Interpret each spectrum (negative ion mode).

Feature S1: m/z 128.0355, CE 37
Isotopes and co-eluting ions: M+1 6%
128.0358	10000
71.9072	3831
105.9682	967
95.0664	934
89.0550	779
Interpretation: Best ion formula, uncertain: C5H6NO3-. Retention time: 2934 s.

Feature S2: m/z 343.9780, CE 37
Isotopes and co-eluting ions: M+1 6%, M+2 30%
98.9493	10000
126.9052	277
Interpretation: Reads as inorganic or metal-containing ion. Confidence 0.65. Retention time: 2940 s.

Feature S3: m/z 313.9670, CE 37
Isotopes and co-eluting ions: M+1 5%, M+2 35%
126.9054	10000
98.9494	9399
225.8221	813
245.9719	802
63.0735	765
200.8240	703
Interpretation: Reads as inorganic or metal-containing ion. Confidence 0.65. Retention time: 2935 s.

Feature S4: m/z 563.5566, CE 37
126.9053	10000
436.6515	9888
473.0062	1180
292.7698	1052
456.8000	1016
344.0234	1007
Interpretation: Reads as inorganic or metal-containing ion. Confidence 0.65. Retention time: 2939 s.

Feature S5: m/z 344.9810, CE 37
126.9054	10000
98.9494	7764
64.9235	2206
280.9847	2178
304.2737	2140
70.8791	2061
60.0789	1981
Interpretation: Reads as inorganic or metal-containing ion. Confidence 0.65. Retention time: 2936 s.

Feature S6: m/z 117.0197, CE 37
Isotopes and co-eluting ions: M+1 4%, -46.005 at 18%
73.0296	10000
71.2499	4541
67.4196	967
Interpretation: Ion formula C4H5O4-; adduct and structure open. This scan alone may not settle the call. Confidence 0.98. Retention time: 2938 s.
Assigned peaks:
- 73.0296 = C3H5O2- (CO2 lost)

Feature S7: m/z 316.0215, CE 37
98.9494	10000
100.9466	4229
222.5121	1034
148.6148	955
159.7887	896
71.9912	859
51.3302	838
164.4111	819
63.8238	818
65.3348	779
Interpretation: Reads as inorganic or metal-containing ion. This scan alone may not settle the call. Confidence 0.78. Retention time: 2938 s.

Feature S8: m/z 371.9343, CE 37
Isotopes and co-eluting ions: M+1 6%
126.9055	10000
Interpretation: Reads as inorganic or metal-containing ion. Confidence 0.65. Retention time: 2936 s.

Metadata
Species: Mus musculus
Instrument: Thermo Q Exactive Plus Orbitrap
Time: 60 min after glutamine
Material: primary hepatocytes
Treatment: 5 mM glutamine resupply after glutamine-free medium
Genotype: wild type
Run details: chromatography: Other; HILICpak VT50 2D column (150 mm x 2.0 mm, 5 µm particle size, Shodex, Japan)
Dataset: GLS2KO vs WT mouse hepatocytes
Accession: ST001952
